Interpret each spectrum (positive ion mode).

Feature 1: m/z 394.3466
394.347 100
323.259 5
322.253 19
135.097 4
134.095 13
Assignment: Tentatively DODPA, CC(C)(C)CC(C)(C)c1ccc(Nc2ccc(C(C)(C)CC(C)(C)C)cc2)cc1 (C28H43N, [M+H]+). Class: Benzene and substituted derivatives. Confidence 0.70. RT = 12.0 min.
Structure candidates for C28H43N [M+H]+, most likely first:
DODPA, CC(C)(C)CC(C)(C)c1ccc(Nc2ccc(C(C)(C)CC(C)(C)C)cc2)cc1 (70%)
CCCCCC(C)(C)c1ccc(Nc2ccc(C(C)(C)CCCCC)cc2)cc1 (12%)
CCC(C)(C)C(C)(C)c1ccc(Nc2ccc(C(C)(C)C(C)(C)CC)cc2)cc1 (4%)
not listed (14%)

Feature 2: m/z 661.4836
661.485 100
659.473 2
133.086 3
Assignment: Tentatively CCCCCCCCCCCCCCCCOCCOCCOCCOCCOCCOCCOCCOCCOCCO or a related isomer (C34H70O10, [M+Na]+). Class: Organooxygen compounds. Another ion of the same compound would help confirm this. Confidence 0.51. RT = 10.4 min

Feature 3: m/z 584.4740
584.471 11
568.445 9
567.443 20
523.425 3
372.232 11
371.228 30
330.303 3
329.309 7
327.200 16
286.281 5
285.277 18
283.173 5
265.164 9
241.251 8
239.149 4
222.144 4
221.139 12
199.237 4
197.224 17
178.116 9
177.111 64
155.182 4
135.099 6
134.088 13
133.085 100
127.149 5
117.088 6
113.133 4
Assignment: Losses from the precursor: NH3 to 567.443. Fragment formulas: 567.443 C30H63O9+, 371.228 C16H35O9+. Tentatively CCCCCCCCCCCCCCOCCOCCOCCOCCOCCOCCOCCOCCO or a related isomer (C30H62O9, [M+NH4]+). Class: Organooxygen compounds. Confidence 0.52. RT = 9.6 min.
Structure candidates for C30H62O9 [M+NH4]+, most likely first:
CCCCCCCCCCCCCCOCCOCCOCCOCCOCCOCCOCCOCCO (52%)
not listed (48%)

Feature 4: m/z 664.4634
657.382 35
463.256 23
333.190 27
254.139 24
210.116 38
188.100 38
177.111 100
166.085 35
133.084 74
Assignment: Fragments: 333.190 C16H29O7+, 254.139 C13H20NO4+. Tentative composition C34H66NO11+. Confidence 0.55. RT = 10.8 min

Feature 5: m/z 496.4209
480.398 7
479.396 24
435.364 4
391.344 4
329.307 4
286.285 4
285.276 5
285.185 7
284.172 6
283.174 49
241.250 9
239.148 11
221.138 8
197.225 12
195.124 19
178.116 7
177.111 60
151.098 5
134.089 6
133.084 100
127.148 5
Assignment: Losses from the precursor: NH3 to 479.396. Ion C26H58NO7+, likely [M+NH4]+ of C26H54O7; structure open. Class: Organooxygen compounds. This scan alone may not settle the call. Confidence 0.90. RT = 9.7 min.
Structure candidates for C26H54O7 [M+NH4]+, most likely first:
3,6,9,12,15,18-Hexaoxadotriacontan-1-ol, CCCCCCCCCCCCCCOCCOCCOCCOCCOCCOCCO (42%)
not listed (58%)

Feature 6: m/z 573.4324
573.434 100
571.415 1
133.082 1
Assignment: Tentative composition C30H62NaO8+. This scan alone may not settle the call. RT = 10.5 min

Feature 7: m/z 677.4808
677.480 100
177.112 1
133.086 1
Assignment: Tentatively CCCCCCCCCCCCCCOCCOCCOCCOCCOCCOCCOCCOCCOCCOCCO or a related isomer (C34H70O11, [M+Na]+). Class: Organooxygen compounds. Another ion of the same compound would help confirm this. Confidence 0.51. RT = 9.5 min

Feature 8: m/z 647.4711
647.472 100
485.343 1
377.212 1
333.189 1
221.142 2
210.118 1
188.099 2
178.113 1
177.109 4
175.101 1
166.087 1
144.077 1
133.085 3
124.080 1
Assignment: Tentative composition C33H68NaO10+. This scan alone may not settle the call. RT = 9.9 min

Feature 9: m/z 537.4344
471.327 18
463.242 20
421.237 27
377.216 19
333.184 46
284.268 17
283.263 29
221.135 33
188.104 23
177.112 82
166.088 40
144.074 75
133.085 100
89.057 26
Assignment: Ion C29H61O8+, likely [M+H]+ of C29H60O8; structure open. Much of the strong signal is not assigned to this ion. RT = 10.1 min

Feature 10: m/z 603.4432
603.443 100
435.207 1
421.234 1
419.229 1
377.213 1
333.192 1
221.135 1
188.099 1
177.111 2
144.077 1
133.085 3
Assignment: Ion C31H64NaO9+, likely [M+Na]+ of C31H64O9; structure open. This scan alone may not settle the call. Confidence 0.76. RT = 10.0 min.
Structure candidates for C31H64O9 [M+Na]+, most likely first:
CCCCCCCCCCCCCOCCOCCOCCOCCOCCOCCOCCOCCOCC (12%)
CCCCCCCCCCCCCCCOCCOCCOCCOCCOCCOCCOCCOCCO (4%)
CCCCCCCCCCCCOCC(C)OCC(C)OCC(C)OCCOCCOCCOCCOCCO (3%)
not listed (81%)

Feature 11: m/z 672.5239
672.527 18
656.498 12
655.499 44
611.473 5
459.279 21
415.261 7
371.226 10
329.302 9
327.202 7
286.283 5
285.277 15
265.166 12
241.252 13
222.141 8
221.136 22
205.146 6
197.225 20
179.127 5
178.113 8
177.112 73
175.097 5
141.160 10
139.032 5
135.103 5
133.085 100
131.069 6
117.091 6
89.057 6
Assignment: Losses from the precursor: NH3 to 655.499. Tentatively CCCCCCCCCCCCCCOCCOCCOCCOCCOCCOCCOCCOCCOCCOCCO or a related isomer (C34H70O11, [M+NH4]+). Class: Organooxygen compounds. Confidence 0.51. RT = 9.5 min.
Structure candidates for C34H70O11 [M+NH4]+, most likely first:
CCCCCCCCCCCCCCOCCOCCOCCOCCOCCOCCOCCOCCOCCOCCO (51%)
not listed (49%)

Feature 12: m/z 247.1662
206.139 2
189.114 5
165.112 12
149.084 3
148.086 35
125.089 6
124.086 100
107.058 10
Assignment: Fragments: 189.114 C10H13N4+, 165.112 C8H13N4+, 148.086 C8H10N3+, 124.086 C6H10N3+. Tentative composition C12H19N6+. Confidence 0.74. RT = 14.2 min

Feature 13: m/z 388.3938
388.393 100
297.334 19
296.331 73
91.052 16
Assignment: [M]+ of C27H50N: N-Benzyldimethylstearyl ammonium, CCCCCCCCCCCCCCCCCC[N+](C)(C)Cc1ccccc1, or an isomer much like it. Class: Benzene and substituted derivatives. This scan alone may not settle the call. Confidence 0.90. RT = 9.9 min.
Structure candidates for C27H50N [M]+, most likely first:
N-Benzyldimethylstearyl ammonium, CCCCCCCCCCCCCCCCCC[N+](C)(C)Cc1ccccc1 (90%)
not listed (10%)

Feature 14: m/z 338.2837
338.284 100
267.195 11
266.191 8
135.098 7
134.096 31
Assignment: Likely CC(C)(C)CC(C)(C)c1ccc(Nc2ccc(C(C)(C)C)cc2)cc1 (C24H35N, [M+H]+). Class: Benzene and substituted derivatives. Confidence 0.75. RT = 11.0 min.
Structure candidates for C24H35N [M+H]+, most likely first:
CC(C)(C)CC(C)(C)c1ccc(Nc2ccc(C(C)(C)C)cc2)cc1 (75%)
not listed (25%)

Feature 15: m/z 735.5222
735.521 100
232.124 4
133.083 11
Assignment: Ion formula C37H76NaO12+; adduct and structure open. Another ion of the same compound would help confirm this. RT = 9.9 min

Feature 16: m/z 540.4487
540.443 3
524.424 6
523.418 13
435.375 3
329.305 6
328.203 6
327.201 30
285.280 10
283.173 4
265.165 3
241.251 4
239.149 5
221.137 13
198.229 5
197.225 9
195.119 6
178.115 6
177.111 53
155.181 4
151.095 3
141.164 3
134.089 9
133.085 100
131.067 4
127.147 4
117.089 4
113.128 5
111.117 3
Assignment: Losses from the precursor: NH3 to 523.418. Fragment formulas: 523.418 C28H59O8+, 327.201 C14H31O8+, 285.280 C18H37O2+, 197.225 C14H29+. Ion C28H62NO8+, likely [M+NH4]+ of C28H58O8; structure open. Class: Organooxygen compounds. Confidence 0.80. RT = 9.6 min.
Structure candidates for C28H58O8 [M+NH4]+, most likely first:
CCCCCCCCCCCCCCOCCOCCOCCOCCOCCOCCOCCO (51%)
CCCCCCCCCCCCC(C)OCCOCCOCCOCCOCCOCCOCCO (in silico) (3%)
not listed (46%)

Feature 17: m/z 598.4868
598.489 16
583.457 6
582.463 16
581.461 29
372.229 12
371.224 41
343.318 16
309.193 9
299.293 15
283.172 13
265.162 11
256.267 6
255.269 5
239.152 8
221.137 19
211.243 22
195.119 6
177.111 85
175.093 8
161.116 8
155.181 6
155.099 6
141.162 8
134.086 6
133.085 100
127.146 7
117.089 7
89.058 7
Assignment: Losses from the precursor: NH3 to 581.461. Tentatively CCCCCCCCCCCCCCCOCCOCCOCCOCCOCCOCCOCCOCCO or a related isomer (C31H64O9, [M+NH4]+). Class: Organooxygen compounds. Confidence 0.51. RT = 10.0 min.
Structure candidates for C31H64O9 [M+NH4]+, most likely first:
CCCCCCCCCCCCCCCOCCOCCOCCOCCOCCOCCOCCOCCO (41%)
not listed (59%)

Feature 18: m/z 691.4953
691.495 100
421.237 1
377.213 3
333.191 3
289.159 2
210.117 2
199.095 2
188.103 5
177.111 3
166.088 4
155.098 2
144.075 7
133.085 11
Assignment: Ion C35H72NaO11+, likely [M+Na]+ of C35H72O11; structure open. Confidence 0.79. RT = 9.9 min.
Structure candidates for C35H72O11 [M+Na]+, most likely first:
CCCCCCCCCCCCCCCOCCOCCOCCOCCOCCOCCOCCOCCOCCOCCO (45%)
CCCCCCCCCCCCCOCCOCCOCCOCCOCCOCCOCCOCCOCCOCCOCC (9%)
CCCCCCCCCCCCOCC(C)OCC(C)OCC(C)OCCOCCOCCOCCOCCOCCOCCO (5%)
not listed (41%)

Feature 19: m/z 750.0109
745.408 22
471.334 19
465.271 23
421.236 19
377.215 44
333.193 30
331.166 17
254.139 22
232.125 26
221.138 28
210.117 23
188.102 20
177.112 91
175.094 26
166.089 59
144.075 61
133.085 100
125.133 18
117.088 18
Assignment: Low-mass fragments fit 144.075 C5H10N3O2+, 125.133 C9H17+. No confident formula. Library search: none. RT = 10.7 min

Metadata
Study organism: Homo sapiens
Mass spectrometer: maXis
Run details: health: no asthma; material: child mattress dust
Title: Mattress Dust
MassIVE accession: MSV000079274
